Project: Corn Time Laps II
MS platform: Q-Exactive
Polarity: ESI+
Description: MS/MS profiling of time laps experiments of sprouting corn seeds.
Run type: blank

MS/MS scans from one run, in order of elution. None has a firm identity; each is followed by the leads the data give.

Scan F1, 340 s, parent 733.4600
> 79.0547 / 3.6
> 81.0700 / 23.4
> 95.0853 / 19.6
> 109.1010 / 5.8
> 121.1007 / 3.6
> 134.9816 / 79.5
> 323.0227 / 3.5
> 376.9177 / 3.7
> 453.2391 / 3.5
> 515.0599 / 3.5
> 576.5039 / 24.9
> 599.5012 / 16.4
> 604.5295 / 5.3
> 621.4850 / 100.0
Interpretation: By mass alone: 109.1010 C8H13+, 95.0853 C7H11+, 81.0700 C6H9+. Formula: undetermined. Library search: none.

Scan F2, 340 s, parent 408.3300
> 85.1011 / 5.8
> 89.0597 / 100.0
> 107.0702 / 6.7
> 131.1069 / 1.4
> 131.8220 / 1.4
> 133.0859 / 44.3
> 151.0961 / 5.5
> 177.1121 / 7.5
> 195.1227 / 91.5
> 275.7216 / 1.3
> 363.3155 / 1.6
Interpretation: [M+NH4]+ of C21H42O6; a weak lead is 2-[2-[2-(2-dodecoxyethoxy)ethoxy]ethoxy]ethyl formate, CCCCCCCCCCCCOCCOCCOCCOCCOC=O or something close to it. Class: Carboxylic acids and derivatives.
Structure candidates for C21H42O6 [M+NH4]+, most likely first: 2-[2-[2-(2-dodecoxyethoxy)ethoxy]ethoxy]ethyl formate, CCCCCCCCCCCCOCCOCCOCCOCCOC=O: 66%; not listed: 34%
Annotated peaks: 85.1011: C6H13+; 107.0702: C4H11O3+; 151.0961: C6H15O4+; 195.1227: C8H19O5+

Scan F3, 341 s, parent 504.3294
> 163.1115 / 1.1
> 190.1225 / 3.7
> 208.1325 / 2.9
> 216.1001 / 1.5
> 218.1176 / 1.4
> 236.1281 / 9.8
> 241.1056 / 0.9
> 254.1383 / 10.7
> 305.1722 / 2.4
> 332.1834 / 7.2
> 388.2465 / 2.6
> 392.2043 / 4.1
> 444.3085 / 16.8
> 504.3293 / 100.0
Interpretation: Ion formula probably C27H47NNaO6+.
Annotated peaks: 163.1115: C11H15O+; 190.1225: C12H16NO+; 208.1325: C12H18NO2+; 216.1001: C11H15NNaO2+; 218.1176: C13H16NO2+; 236.1281: C13H18NO3+; 241.1056: C10H18NaO5+; 254.1383: C13H20NO4+; 305.1722: C16H26NaO4+ (C11H21NO2 lost); 332.1834: C17H27NNaO4+ (C10H20O2 lost); 388.2465: C21H35NNaO4+ (C6H12O2 lost); 392.2043: C19H31NNaO6+ (C8H16 lost); 444.3085: C25H43NNaO4+ (C2H4O2 lost); 504.3293: C27H47NNaO6+ (precursor)

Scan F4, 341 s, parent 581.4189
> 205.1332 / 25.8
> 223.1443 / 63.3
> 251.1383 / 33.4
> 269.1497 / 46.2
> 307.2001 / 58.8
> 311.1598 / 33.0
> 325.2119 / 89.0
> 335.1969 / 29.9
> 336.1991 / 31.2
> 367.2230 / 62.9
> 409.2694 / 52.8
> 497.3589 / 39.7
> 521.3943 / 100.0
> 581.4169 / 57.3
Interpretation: Formula candidates: C32H57N2O7+ (score 0.15, explains 92%). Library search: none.

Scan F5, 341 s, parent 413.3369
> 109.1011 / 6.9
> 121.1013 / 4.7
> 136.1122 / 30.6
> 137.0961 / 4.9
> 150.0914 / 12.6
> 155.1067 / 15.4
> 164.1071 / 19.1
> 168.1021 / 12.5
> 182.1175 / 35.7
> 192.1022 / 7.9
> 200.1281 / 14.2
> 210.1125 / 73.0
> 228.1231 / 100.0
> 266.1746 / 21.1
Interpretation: Ion formula probably C23H45N2O4+.
Annotated peaks: 109.1011: C8H13+; 121.1013: C9H13+; 136.1122: C9H14N+; 137.0961: C9H13O+; 150.0914: C9H12NO+; 155.1067: C9H15O2+; 164.1071: C10H14NO+; 168.1021: C9H14NO2+; 182.1175: C10H16NO2+; 192.1022: C11H14NO2+; 200.1281: C10H18NO3+; 210.1125: C11H16NO3+; 228.1231: C11H18NO4+ (C12H27N lost)

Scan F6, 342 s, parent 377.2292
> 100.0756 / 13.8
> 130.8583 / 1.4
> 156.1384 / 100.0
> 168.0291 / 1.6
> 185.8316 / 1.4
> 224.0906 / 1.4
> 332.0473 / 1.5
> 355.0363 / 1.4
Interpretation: By mass alone: 156.1384 C9H18NO+. Formula candidates: C17H33N2O7+ (score 0.14, explains 72%). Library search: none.

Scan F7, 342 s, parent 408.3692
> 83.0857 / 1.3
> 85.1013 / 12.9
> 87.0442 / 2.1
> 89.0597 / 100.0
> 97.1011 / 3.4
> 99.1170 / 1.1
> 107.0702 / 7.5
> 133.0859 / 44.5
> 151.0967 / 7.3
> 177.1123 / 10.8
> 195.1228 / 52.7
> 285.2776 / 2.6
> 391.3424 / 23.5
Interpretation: [M+NH4]+ of C22H46O5; a weak lead is 2-[2-[2-(2-tetradecoxyethoxy)ethoxy]ethoxy]ethanol, CCCCCCCCCCCCCCOCCOCCOCCOCCO or something close to it.
Structure candidates for C22H46O5 [M+NH4]+, most likely first: 2-[2-[2-(2-tetradecoxyethoxy)ethoxy]ethoxy]ethanol, CCCCCCCCCCCCCCOCCOCCOCCOCCO: 69%; not listed: 31%
Annotated peaks: 85.1013: C6H13+; 107.0702: C4H11O3+; 151.0967: C6H15O4+; 195.1228: C8H19O5+; 391.3424: C22H47O5+ (NH3 lost)

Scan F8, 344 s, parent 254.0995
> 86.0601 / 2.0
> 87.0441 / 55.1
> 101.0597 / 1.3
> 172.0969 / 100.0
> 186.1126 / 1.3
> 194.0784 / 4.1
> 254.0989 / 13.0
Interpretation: Tentatively 2-[acetyl(2-acetyloxyethyl)amino]ethyl acetate, CC(=O)OCCN(CCOC(C)=O)C(C)=O (C10H17NO5, [M+Na]+).
Structure candidates for C10H17NO5 [M+Na]+, most likely first: 2-[acetyl(2-acetyloxyethyl)amino]ethyl acetate, CC(=O)OCCN(CCOC(C)=O)C(C)=O: 65%; not listed: 35%
Annotated peaks: 87.0441: C4H7O2+ (C6H10NNaO3 lost); 172.0969: C8H14NO3+ (C2H3NaO2 lost); 194.0784: C8H13NNaO3+ (C2H4O2 lost); 254.0989: C10H17NNaO5+ (precursor)

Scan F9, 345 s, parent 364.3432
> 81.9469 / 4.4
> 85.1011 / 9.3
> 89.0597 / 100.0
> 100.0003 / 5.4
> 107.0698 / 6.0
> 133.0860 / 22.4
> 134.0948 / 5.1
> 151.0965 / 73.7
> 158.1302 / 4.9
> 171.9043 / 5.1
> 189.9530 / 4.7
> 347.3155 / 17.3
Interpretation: [M+NH4]+ of C20H42O4; a weak lead is 2-[2-(2-tetradecoxyethoxy)ethoxy]ethanol, CCCCCCCCCCCCCCOCCOCCOCCO or something close to it.
Structure candidates for C20H42O4 [M+NH4]+, most likely first: 2-[2-(2-tetradecoxyethoxy)ethoxy]ethanol, CCCCCCCCCCCCCCOCCOCCOCCO: 61%; not listed: 39%
Annotated peaks: 85.1011: C6H13+; 107.0698: C4H11O3+; 151.0965: C6H15O4+; 347.3155: C20H43O4+ (NH3 lost)

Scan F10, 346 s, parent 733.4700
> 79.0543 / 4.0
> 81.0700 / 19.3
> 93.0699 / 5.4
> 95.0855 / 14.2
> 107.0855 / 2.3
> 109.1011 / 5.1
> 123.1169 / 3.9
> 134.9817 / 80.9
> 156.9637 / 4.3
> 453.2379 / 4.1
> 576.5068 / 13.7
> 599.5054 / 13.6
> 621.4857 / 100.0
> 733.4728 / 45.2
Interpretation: By mass alone: 109.1011 C8H13+, 95.0855 C7H11+, 93.0699 C7H9+, 81.0700 C6H9+. Formula: undetermined. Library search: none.

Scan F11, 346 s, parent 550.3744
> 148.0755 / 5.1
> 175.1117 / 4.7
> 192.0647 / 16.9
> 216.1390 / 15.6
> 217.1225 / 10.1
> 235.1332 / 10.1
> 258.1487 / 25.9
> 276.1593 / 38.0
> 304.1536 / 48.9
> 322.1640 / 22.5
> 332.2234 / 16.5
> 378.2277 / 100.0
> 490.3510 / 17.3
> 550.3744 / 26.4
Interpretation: Ion formula probably C31H52NO7+.
Annotated peaks: 148.0755: C9H10NO+; 175.1117: C12H15O+; 192.0647: C10H10NO3+; 216.1390: C14H18NO+; 217.1225: C14H17O2+; 235.1332: C14H19O3+; 258.1487: C16H20NO2+; 276.1593: C16H22NO3+; 304.1536: C17H22NO4+; 322.1640: C17H24NO5+; 332.2234: C20H30NO3+; 378.2277: C21H32NO5+ (C10H20O2 lost); 490.3510: C29H48NO5+ (C2H4O2 lost); 550.3744: C31H52NO7+ (precursor)

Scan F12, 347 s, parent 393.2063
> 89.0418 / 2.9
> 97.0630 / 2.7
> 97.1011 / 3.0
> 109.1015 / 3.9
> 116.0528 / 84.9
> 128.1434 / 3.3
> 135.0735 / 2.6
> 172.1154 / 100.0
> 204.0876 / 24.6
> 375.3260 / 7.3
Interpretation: Ion C18H37N2OS3+, likely [M+H]+ of C18H36N2OS3; structure open.
Structure candidates for C18H36N2OS3 [M+H]+, most likely first: CCCCN(CCCC)C(=O)SSC(=S)N(CCCC)CCCC (in silico): 10%; CCCCN(CCCC)C(=S)S(=O)C(=S)N(CCCC)CCCC (in silico): 5%; not listed: 85%
Annotated peaks: 116.0528: C5H10NS+; 172.1154: C9H18NS+; 204.0876: C9H18NS2+ (C9H19NOS lost)

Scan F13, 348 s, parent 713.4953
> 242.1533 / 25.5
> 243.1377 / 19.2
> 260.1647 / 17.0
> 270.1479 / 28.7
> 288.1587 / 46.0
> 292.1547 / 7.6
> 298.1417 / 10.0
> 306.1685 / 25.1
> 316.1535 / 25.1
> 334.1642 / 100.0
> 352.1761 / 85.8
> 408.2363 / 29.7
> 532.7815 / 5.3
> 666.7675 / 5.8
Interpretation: Formula candidates: C38H69N2O10+ (score 0.09, explains 84%). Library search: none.

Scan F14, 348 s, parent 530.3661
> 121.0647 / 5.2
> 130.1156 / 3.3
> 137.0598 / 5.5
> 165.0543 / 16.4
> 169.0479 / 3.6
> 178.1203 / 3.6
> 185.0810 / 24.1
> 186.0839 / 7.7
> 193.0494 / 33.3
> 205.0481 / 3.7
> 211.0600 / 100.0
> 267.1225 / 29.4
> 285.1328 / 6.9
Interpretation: Formula candidates: C26H53NNaO8+ (score 0.28, explains 90%). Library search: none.

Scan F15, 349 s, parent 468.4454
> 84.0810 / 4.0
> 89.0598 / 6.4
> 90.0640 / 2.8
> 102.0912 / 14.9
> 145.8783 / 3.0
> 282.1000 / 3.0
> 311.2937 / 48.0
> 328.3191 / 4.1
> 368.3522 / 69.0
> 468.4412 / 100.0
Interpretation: By mass alone: 89.0598 C4H9O2+, 84.0810 C5H10N+. Formula: undetermined. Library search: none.
